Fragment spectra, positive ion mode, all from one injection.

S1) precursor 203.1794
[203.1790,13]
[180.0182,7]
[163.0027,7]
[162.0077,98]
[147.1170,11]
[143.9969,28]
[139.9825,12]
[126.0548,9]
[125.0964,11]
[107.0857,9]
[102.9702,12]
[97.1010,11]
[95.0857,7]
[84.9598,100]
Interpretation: Composition C15H23+; not identified further. This scan alone may not settle the call. Some main peaks are unassigned, so the spectrum may be mixed. Retention time: 245 s.

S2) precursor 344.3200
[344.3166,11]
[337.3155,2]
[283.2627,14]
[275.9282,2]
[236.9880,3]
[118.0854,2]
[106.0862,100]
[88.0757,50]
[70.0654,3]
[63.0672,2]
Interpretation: Low-mass fragments fit 106.0862 C4H12NO2+, 88.0757 C4H10NO+. Formula: undetermined. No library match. Retention time: 420 s.

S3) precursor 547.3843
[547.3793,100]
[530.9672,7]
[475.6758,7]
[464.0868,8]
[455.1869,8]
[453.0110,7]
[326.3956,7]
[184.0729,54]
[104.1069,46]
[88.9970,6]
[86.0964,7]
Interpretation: Low-mass fragments fit 104.1069 C5H14NO+, 86.0964 C5H12N+. Formula: undetermined. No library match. Retention time: 377 s.

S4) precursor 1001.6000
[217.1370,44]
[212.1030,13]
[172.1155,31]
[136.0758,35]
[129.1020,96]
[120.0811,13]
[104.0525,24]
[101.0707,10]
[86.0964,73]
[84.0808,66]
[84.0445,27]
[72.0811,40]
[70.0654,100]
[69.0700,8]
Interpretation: Low-mass fragments fit 136.0758 C8H10NO+, 120.0811 C8H10N+, 101.0707 C4H9N2O+, 86.0964 C5H12N+, 84.0808 C5H10N+, 84.0445 C4H6NO+, 72.0811 C4H10N+, 70.0654 C4H8N+, 69.0700 C5H9+. Formula: undetermined. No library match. Retention time: 240 s.

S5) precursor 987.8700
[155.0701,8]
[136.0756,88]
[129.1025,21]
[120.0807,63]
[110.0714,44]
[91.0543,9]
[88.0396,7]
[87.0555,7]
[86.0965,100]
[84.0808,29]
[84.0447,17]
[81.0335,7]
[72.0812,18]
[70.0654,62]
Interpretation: Low-mass fragments fit 155.0701 C8H11O3+, 136.0756 C8H10NO+, 129.1025 C6H13N2O+, 120.0807 C8H10N+, 110.0714 C5H8N3+, 91.0543 C7H7+, 88.0396 C3H6NO2+, 87.0555 C3H7N2O+, 86.0965 C5H12N+, 84.0808 C5H10N+, 84.0447 C4H6NO+, 81.0335 C5H5O+, 72.0812 C4H10N+, 70.0654 C4H8N+. Formula: undetermined. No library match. Retention time: 267 s.

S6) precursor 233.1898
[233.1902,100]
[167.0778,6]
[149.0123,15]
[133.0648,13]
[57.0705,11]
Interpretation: Tentative composition C16H25O+. Retention time: 406 s.
Peak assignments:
- 57.0705 C4H9+
- 133.0648 C9H9O+
- 233.1902 C16H25O+ (precursor)

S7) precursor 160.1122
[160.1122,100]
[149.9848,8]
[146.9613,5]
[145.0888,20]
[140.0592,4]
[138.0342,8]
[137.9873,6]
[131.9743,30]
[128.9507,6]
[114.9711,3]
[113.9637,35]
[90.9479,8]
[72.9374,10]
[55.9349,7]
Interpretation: Tentative composition C11H14N+. Retention time: 159 s.

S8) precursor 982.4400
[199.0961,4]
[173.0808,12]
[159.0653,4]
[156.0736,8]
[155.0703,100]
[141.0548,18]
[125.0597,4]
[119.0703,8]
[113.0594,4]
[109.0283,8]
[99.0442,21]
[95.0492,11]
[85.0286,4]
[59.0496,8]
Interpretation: Low-mass fragments fit 155.0703 C8H11O3+, 141.0548 C7H9O3+, 119.0703 C5H11O3+, 109.0283 C6H5O2+, 99.0442 C5H7O2+, 95.0492 C6H7O+, 59.0496 C3H7O+. Formula: undetermined. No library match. Retention time: 320 s.

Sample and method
Species: Homo sapiens
Acquired on: Q Exactive
Material: saliva
Time: 16:00 h
Extract: 80% methanol
Project: SEED - Saliva Dataset
